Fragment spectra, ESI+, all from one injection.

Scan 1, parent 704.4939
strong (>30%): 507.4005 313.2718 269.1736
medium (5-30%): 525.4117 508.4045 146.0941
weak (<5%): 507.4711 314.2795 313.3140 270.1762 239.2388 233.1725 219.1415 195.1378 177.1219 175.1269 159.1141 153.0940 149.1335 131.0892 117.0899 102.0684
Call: Tentative composition C37H70NO11+. This scan alone may not settle the call. Eluted at 12.1 min.

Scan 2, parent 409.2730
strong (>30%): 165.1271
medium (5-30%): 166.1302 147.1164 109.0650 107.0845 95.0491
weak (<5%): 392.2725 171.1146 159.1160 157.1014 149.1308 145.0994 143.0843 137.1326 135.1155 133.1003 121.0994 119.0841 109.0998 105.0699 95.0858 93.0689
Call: Tentative composition C27H37O3+. (p = 0.78). Eluted at 12.1 min.
Fragment ions: 95.0491 = C6H7O+; 107.0845 = C8H11+; 109.0650 = C7H9O+; 147.1164 = C11H15+; 157.1014 = C12H13+; 165.1271 = C11H17O+

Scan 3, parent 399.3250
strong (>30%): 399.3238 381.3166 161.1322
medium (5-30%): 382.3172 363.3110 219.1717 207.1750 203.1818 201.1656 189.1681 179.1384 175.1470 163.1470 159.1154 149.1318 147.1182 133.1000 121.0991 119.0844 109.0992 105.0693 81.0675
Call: The ion is C27H43O2+. This scan alone may not settle the call. Eluted at 12.2 min.

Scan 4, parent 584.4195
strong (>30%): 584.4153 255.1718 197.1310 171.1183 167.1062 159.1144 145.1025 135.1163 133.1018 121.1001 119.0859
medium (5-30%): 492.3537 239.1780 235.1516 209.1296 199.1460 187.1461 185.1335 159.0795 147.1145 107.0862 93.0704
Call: Fragments with one fitting formula: 119.0859 C9H11+. Formula: undetermined. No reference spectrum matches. Eluted at 12.2 min.

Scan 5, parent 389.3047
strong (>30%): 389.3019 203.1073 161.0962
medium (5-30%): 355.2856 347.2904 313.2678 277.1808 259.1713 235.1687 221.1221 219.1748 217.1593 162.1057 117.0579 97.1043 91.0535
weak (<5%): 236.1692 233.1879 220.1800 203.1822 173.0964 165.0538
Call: Tentative composition C25H41O3+. Eluted at 12.2 min.

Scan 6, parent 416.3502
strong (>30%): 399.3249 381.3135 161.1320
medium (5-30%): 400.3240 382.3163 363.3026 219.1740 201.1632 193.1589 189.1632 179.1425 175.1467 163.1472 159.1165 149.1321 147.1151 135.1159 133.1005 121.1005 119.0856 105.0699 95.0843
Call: Likely formula C27H42O2 ([M+NH4]+, ion C27H46NO2+). (p = 0.88). Eluted at 12.2 min.
Fragment ions: 95.0843 = C7H11+; 105.0699 = C8H9+; 119.0856 = C9H11+; 159.1165 = C12H15+; 163.1472 = C12H19+; 179.1425 = C12H19O+; 189.1632 = C14H21+; 193.1589 = C13H21O+; 201.1632 = C15H21+; 219.1740 = C15H23O+; 363.3026 = C27H39+ loss of 2 H2O + NH3; 381.3135 = C27H41O+ loss of H2O + NH3; 399.3249 = C27H43O2+ loss of NH3

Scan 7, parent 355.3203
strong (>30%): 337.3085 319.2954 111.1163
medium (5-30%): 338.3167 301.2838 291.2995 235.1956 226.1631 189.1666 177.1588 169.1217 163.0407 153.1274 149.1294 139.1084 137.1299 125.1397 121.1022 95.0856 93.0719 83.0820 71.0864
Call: The ion is C22H43O3+. Eluted at 12.3 min.

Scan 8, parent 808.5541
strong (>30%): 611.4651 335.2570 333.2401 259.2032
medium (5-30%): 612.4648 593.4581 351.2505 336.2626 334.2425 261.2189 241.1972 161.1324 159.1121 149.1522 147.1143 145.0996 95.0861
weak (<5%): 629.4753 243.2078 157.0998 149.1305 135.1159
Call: Fragments with one fitting formula: 159.1121 C7H15N2O2+. Formula: undetermined. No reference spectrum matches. Eluted at 12.3 min.

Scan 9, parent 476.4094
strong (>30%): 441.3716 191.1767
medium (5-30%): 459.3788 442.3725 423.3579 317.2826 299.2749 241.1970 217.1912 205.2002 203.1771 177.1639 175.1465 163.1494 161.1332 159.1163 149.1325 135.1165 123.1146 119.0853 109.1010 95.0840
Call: Likely formula C30H50O3 ([M+NH4]+, ion C30H54NO3+). This scan alone may not settle the call. (p = 0.89). Eluted at 12.3 min.
Fragment ions: 109.1010 = C8H13+; 119.0853 = C9H11+; 159.1163 = C12H15+; 177.1639 = C13H21+; 317.2826 = C22H37O+; 441.3716 = C30H49O2+ loss of H2O + NH3

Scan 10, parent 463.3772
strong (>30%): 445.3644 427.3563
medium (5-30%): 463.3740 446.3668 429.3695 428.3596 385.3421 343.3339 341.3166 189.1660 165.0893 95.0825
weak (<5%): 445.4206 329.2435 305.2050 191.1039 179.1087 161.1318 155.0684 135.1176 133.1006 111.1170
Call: The ion is C29H51O4+. This scan alone may not settle the call. Eluted at 12.3 min.

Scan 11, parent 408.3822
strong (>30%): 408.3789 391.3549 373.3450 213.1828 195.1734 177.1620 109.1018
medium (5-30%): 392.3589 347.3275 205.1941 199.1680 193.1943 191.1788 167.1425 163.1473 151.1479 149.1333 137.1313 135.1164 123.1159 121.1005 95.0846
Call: Likely formula C26H46O2 ([M+NH4]+, ion C26H50NO2+). (p = 0.85). Eluted at 12.3 min.
Fragment ions: 95.0846 = C7H11+; 109.1018 = C8H13+; 137.1313 = C10H17+; 151.1479 = C11H19+; 163.1473 = C12H19+; 167.1425 = C11H19O+; 191.1788 = C14H23+; 193.1943 = C14H25+; 195.1734 = C13H23O+; 199.1680 = C12H23O2+; 205.1941 = C15H25+; 373.3450 = C26H45O+ loss of H2O + NH3; 391.3549 = C26H47O2+ loss of NH3; 408.3789 = precursor

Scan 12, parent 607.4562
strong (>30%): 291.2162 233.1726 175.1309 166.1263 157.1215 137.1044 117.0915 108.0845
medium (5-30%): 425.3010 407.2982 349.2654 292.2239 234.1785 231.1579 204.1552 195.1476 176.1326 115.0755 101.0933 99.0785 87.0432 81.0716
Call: Fragments with one fitting formula: 115.0755 C6H11O2+, 87.0432 C4H7O2+. Formula: undetermined. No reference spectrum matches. Eluted at 12.3 min.

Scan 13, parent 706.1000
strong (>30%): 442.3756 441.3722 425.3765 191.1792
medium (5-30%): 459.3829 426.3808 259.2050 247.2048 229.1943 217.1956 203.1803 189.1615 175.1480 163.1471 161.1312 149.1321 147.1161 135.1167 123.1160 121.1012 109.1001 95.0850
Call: Fragments with one fitting formula: 163.1471 C12H19+, 147.1161 C11H15+, 95.0850 C7H11+. Formula: undetermined. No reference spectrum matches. Eluted at 12.4 min.

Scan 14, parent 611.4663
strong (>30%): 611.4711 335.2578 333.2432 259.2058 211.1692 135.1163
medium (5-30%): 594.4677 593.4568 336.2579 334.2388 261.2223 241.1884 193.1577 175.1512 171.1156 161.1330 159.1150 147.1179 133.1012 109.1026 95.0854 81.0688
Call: Fragments with one fitting formula: 95.0854 C7H11+. Formula: undetermined. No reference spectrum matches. Eluted at 12.4 min.

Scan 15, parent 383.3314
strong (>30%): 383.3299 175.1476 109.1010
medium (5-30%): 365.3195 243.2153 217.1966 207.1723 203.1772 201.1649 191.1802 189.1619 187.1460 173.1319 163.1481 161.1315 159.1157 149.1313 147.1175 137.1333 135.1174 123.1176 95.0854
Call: The ion is C27H43O+. This scan alone may not settle the call. (p = 0.90). Eluted at 12.4 min.
Fragment ions: 95.0854 = C7H11+; 109.1010 = C8H13+; 159.1157 = C12H15+; 163.1481 = C12H19+; 173.1319 = C13H17+; 175.1476 = C13H19+; 365.3195 = C27H41+ loss of H2O; 383.3299 = precursor

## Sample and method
Species: Euphorbia hirta
MS platform: Maxis II q-TOF
Preparation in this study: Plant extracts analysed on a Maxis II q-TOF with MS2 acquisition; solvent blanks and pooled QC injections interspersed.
Study: Various plant parts
Accession: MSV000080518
